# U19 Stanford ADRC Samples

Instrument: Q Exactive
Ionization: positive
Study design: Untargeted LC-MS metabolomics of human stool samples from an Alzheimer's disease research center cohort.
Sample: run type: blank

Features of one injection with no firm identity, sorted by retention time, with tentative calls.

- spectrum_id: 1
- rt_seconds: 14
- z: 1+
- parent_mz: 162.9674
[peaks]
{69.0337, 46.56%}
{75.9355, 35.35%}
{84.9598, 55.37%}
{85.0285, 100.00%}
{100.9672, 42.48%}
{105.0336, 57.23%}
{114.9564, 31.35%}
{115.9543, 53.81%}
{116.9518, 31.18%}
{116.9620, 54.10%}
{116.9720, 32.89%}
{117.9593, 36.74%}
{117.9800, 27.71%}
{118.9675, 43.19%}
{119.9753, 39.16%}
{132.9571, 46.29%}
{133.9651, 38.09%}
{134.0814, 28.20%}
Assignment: Mass differences fit CH2O to 132.9571, CH2O2 to 116.9620. No formula scored well. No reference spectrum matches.

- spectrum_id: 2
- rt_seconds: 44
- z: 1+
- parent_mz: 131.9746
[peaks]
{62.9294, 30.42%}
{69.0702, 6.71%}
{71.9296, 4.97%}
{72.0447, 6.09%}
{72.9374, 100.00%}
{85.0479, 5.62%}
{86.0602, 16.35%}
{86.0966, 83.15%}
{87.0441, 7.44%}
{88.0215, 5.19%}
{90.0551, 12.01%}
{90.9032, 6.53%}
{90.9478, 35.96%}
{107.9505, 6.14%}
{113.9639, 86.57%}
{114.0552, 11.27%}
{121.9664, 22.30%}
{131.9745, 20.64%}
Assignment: Reads as iron adduct ion (FeC2H6NO2+).

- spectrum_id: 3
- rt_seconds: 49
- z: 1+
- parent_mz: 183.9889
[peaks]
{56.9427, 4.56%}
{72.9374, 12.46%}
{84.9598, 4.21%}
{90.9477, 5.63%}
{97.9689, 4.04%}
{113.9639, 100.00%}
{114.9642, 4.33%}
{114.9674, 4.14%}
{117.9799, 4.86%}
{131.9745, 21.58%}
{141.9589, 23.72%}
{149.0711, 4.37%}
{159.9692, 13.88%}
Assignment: Likely inorganic or metal-containing ion.

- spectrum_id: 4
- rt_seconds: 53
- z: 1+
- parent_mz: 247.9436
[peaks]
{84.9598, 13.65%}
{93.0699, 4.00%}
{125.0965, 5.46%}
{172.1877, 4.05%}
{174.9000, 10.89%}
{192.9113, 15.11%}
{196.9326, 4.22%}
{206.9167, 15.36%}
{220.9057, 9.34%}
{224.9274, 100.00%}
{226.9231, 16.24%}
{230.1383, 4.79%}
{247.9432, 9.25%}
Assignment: Likely inorganic or metal-containing ion.

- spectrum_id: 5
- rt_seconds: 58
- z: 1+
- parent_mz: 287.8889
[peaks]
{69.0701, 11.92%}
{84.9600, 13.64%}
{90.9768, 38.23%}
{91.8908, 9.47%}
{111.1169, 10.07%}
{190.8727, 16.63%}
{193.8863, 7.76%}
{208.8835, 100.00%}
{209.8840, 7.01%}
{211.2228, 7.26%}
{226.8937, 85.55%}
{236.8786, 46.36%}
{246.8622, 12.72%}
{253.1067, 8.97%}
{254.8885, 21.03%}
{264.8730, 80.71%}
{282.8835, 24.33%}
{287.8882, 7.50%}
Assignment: Likely inorganic or metal-containing ion.

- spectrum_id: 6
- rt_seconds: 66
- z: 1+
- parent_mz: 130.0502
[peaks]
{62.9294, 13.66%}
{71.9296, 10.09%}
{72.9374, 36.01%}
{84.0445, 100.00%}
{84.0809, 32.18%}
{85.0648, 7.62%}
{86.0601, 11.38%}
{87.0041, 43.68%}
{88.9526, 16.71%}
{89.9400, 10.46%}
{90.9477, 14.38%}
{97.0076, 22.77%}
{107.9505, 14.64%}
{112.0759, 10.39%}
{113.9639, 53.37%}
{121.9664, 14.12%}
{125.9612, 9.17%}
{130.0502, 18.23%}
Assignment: Mass differences fit CO2 to 86.0601, CH2O2 to 84.0445. Fragment formulas: 86.0601 C4H8NO+, 84.0445 C4H6NO+. Likely formula C5H7NO3 ([M+H]+, ion C5H8NO3+). Much of the strong signal is not assigned to this ion.

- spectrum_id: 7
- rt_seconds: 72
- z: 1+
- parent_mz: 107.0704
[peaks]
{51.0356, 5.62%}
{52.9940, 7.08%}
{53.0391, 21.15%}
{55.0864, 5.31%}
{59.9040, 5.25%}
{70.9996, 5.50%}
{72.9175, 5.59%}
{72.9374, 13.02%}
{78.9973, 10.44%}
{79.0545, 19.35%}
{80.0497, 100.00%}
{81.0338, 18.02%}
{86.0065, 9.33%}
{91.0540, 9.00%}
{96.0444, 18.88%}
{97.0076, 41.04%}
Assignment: Mass differences fit 3 H2O to 53.0391. Likely formula C4H10O3 ([M+H]+, ion C4H11O3+). Much of the strong signal is not assigned to this ion.

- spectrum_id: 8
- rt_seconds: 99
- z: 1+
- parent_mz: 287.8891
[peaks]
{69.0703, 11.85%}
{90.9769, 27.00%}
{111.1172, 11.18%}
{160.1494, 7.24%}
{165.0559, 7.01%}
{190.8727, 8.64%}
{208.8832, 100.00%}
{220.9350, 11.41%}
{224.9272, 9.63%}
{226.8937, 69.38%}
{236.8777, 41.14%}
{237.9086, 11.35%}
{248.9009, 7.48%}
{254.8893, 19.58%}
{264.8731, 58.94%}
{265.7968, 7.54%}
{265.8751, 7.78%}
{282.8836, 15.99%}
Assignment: Likely inorganic or metal-containing ion.
